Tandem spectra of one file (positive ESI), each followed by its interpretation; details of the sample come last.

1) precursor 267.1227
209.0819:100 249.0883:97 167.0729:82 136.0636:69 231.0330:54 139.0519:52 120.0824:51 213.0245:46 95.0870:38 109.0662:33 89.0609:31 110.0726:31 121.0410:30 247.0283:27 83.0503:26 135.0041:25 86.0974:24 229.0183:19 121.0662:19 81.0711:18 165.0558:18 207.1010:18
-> Precursor loses C2H4O2 to 207.1010, C6H10O4 to 121.0662. Retention 0.7 min.

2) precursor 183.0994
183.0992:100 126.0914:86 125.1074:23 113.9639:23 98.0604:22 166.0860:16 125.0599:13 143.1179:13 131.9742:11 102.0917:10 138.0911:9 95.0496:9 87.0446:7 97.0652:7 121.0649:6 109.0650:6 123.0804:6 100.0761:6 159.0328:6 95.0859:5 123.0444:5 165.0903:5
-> Composition C6H11N6O+; not identified further. Possibly formed in the source. Retention 0.8 min.

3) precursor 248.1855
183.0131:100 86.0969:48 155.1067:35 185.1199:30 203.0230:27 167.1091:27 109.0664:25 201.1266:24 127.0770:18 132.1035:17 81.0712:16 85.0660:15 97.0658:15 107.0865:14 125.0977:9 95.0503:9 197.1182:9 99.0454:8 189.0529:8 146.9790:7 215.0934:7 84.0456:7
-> Ion formula probably C12H26NO4+. A better scan would help confirm this. Much of the strong signal is not assigned to this ion. Retention 0.8 min.

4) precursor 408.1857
167.0703:100[C9H11O3+] 211.0964:16[C11H15O4+] 168.0736:11 229.1069:10[C11H17O5+] 193.0884:5 120.0823:4
-> Tentatively COc1cc(CC(O)CO)cc(OC)c1OC1OC(CO)C(O)C(O)C1O or a related isomer (C17H26O10, [M+NH4]+). Estimated probability 0.53. Retention 0.9 min.
Candidates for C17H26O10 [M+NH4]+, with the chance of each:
0.53 COc1cc(CC(O)CO)cc(OC)c1OC1OC(CO)C(O)C(O)C1O
0.10 Todatriol glucoside, COc1cc(CC(O)COC2OC(CO)C(O)C(O)C2O)cc(O)c1OC
0.06 COc1cc(CC(O)COC2OC(CO)C(O)C(O)C2O)cc(OC)c1O
0.31 not listed

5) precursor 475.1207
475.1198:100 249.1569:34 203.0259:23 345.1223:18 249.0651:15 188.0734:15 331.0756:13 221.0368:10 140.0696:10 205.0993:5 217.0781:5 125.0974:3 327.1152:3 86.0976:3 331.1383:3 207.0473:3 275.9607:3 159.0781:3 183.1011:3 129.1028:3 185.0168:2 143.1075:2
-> Composition C21H24NaO11+; not identified further. Another ion of the same compound would help confirm this. Retention 1.0 min.

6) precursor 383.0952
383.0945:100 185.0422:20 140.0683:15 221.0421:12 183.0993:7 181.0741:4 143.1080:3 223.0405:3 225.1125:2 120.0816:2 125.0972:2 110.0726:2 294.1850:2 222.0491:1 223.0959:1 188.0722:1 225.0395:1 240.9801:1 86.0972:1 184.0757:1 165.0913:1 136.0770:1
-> Precursor loses C6H10O5 to 221.0421. Low-mass fragments fit 120.0816 C8H10N+, 86.0972 C5H12N+. Retention 1.0 min.

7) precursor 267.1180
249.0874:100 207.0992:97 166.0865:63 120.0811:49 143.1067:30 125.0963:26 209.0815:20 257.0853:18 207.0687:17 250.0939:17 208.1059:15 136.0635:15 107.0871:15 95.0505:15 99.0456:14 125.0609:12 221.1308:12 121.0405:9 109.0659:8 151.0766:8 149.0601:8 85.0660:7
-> Low-mass fragments fit 120.0811 C8H10N+. Often a marker: 120.0811 (phenylalanine immonium); isomers are possible. Retention 1.0 min.

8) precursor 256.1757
89.0602:100[C4H9O2+ (piece *CCOCCO)] 133.0860:73[C6H13O3+ (piece *CCOCCOCCO)] 239.1486:71[C10H23O6+ (NH3 lost)] 123.1170:22[C9H15+] 140.0681:20 240.1575:11 177.1122:10[C8H17O4+ (piece *CCOCCOCCOCCO)] 81.0706:7[C6H9+] 151.0986:7 111.0806:6[C7H11O+] 239.1274:6 90.0645:6 134.0894:5 196.1359:5 195.1259:5 109.0663:5 95.0506:4 99.0456:4 216.0579:4 215.0398:4 97.0663:4
-> [M+NH4]+ of C10H22O6, probably pentaethylene glycol, OCCOCCOCCOCCOCCO. Class: Organooxygen compounds. Estimated probability 0.80. Retention 1.0 min.
Candidates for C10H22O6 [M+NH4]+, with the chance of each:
0.80 pentaethylene glycol, OCCOCCOCCOCCOCCO
0.20 not listed

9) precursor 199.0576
140.0468:100[C7H8O3+•] 95.0495:30[C6H7O+] 155.0701:26 123.0442:19[C7H7O2+ (H5NaO3 lost)] 141.0497:9 181.0851:7 181.0494:7 153.0909:6 135.0805:6 139.0755:6 138.1277:5 93.0702:5 109.0651:5 99.0808:4
-> Ion formula probably C7H12NaO5+. This spectrum alone may not be enough to confirm it. Estimated probability 0.74. Retention 1.1 min.

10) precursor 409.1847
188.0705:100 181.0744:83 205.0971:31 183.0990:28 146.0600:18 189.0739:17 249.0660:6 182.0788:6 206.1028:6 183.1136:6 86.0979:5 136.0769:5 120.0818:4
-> Ion formula probably C19H30NaO8+. This spectrum alone may not be enough to confirm it. Much of the strong signal is not assigned to this ion. Retention 1.1 min.

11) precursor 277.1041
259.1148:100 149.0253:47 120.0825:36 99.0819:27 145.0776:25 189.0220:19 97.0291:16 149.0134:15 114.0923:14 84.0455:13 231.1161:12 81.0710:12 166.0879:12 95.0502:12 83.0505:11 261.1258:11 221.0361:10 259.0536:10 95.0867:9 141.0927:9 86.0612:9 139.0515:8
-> Low-mass fragments fit 97.0291 C5H5O2+. Retention 1.1 min.

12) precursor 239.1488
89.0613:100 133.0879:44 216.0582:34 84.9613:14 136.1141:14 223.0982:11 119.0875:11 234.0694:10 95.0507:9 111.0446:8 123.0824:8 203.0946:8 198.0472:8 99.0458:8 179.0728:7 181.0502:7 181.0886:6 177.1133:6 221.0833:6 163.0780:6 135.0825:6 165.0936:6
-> Ion formula probably C10H23O6+. Possibly formed in the source. Much of the strong signal is not assigned to this ion. Retention 1.1 min.

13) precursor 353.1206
163.0389:100[C9H7O3+] 353.1208:97[precursor] 120.0810:9 145.0303:7 143.1191:5
-> Likely COc1cc(CCO)ccc1OC1OC(CO)C(O)C(O)C1O or a close isomer (C15H22O8, [M+Na]+). Class: Organooxygen compounds. Another ion of the same compound would help confirm this. Estimated probability 0.72. Retention 1.1 min.

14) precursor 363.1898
188.0705:100[C11H10NO2+] 303.1411:94 205.0972:33[C11H13N2O2+] 146.0600:18[C9H8NO+] 304.1450:17 189.0739:15 304.2118:11 185.1170:10[C10H17O3+] 167.0725:8 303.0918:6 303.1086:5 206.1036:4
-> Ion formula probably C19H27N2O5+. Estimated probability 0.73. Retention 1.1 min.

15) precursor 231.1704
132.1020:100[C6H14NO2+ (C5H9NO lost)] 86.0970:93[C5H12N+] 231.1700:89[precursor] 185.1647:25[C10H21N2O+ (CH2O2 lost)] 111.0808:19[C7H11O+] 186.1125:19[C9H16NO3+ (C2H7N lost)] 125.0977:18 116.0709:16[C5H10NO2+] 81.0713:12 87.1004:12 109.0664:11 107.0870:11 117.0756:10 95.0506:9 97.0662:8 195.1041:8 113.0611:7 151.0771:7 127.0769:6 123.0816:6 153.0918:5[C9H13O2+ (C2H10N2O lost)] 133.1071:4
-> C11H23N2O3+; most likely C11H22N2O3 as [M+H]+. No structure assigned. Class: Carboxylic acids and derivatives. A better scan would help confirm this. Estimated probability 0.88. Retention 1.2 min.

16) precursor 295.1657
86.0970:100[C5H12N+] 177.0884:22 235.1055:22 279.1346:21[C14H19N2O4+ (CH4 lost)] 120.0810:21[C8H10N+] 166.0861:15[C9H12NO2+] 277.1187:12 231.1136:8[C13H15N2O2+ (C2H8O2 lost)] 84.0449:8[C4H6NO+] 182.0806:8[C9H12NO3+] 83.0496:8[C5H7O+] 136.0758:7[C8H10NO+] 121.0397:7[C6H5N2O+] 87.1003:7 103.0392:5[C4H7O3+] 139.0503:5[C6H7N2O2+] 237.1226:5[C12H17N2O3+ (C3H6O lost)] 281.1108:5 165.0556:5[C9H9O3+]
-> Tentatively H-Leu-Tyr-OH, CC(C)CC(N)C(=O)NC(Cc1ccc(O)cc1)C(=O)O or a related isomer (C15H22N2O4, [M+H]+). Class: Carboxylic acids and derivatives. Estimated probability 0.51. Retention 1.2 min.
Candidates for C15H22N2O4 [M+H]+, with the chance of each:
0.51 H-Leu-Tyr-OH, CC(C)CC(N)C(=O)NC(Cc1ccc(O)cc1)C(=O)O
0.11 Ile-Tyr, CCC(C)C(N)C(=O)NC(Cc1ccc(O)cc1)C(=O)O
0.38 not listed

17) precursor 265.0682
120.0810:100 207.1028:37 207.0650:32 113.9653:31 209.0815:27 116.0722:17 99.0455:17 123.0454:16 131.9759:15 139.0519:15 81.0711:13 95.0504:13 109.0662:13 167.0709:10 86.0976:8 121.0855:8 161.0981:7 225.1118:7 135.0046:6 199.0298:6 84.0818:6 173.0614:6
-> Low-mass fragments fit 167.0709 C9H11O3+. Retention 1.3 min.

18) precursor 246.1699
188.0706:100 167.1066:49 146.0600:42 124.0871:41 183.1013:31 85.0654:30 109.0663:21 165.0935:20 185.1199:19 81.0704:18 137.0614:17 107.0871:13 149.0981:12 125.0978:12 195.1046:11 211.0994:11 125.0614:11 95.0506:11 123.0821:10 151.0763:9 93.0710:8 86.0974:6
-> Ion formula probably C12H24NO4+. Much of the strong signal is not assigned to this ion. Retention 1.3 min.

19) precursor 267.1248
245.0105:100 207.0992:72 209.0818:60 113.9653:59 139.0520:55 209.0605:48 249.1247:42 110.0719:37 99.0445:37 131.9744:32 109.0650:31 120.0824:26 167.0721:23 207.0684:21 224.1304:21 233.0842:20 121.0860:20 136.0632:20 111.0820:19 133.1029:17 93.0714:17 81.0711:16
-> Low-mass fragments fit 121.0860 C5H13O3+, 109.0650 C7H9O+, 99.0445 C5H7O2+. Retention 1.4 min.

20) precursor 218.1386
183.1015:100[C10H15O3+ (H2O + NH3 lost)] 99.0445:26[C5H7O2+] 165.0909:22[C10H13O2+ (2 H2O + NH3 lost)] 184.1050:14 155.1065:11[C9H15O2+ (CH5NO2 lost)] 194.9432:9 123.0806:7 137.0978:6 141.0927:5 172.1333:5[C9H18NO2+ (CH2O2 lost)] 127.0770:5 167.1090:4 95.0869:4 125.0613:4 200.1309:4
-> C10H20NO4+; most likely C10H16O4 as [M+NH4]+. No structure assigned. Another ion of the same compound would help confirm this. Estimated probability 0.81. Retention 1.4 min.

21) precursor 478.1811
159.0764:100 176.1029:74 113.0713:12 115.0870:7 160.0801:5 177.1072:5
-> Low-mass fragments fit 159.0764 C6H11N2O3+, 115.0870 C5H11N2O+, 113.0713 C5H9N2O+. Retention 1.4 min.

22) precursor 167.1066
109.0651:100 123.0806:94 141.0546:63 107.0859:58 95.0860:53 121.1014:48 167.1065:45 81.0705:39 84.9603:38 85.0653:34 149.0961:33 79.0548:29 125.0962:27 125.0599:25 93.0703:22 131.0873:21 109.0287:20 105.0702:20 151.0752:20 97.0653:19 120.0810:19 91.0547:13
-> Precursor loses H2O to 149.0961, C3H6 to 125.0599, CH2O2 to 121.1014, C2H4O2 to 107.0859. Low-mass fragments fit 125.0599 C7H9O2+, 121.1014 C9H13+, 120.0810 C8H10N+, 109.0651 C7H9O+, 109.0287 C6H5O2+, 107.0859 C8H11+, 105.0702 C8H9+, 97.0653 C6H9O+, 95.0860 C7H11+, 93.0703 C7H9+, 91.0547 C7H7+, 85.0653 C5H9O+, 81.0705 C6H9+, 79.0548 C6H7+. Often a marker: 120.0810 (phenylalanine immonium); isomers are possible. Retention 1.5 min.

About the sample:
Species named by the depositors: Homo sapiens
Mass spectrometer: Q Exactive
Preparation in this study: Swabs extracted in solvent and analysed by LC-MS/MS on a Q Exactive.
Material: car surface swab
Area: passenger
Study: MS Group 3 through 3
Repository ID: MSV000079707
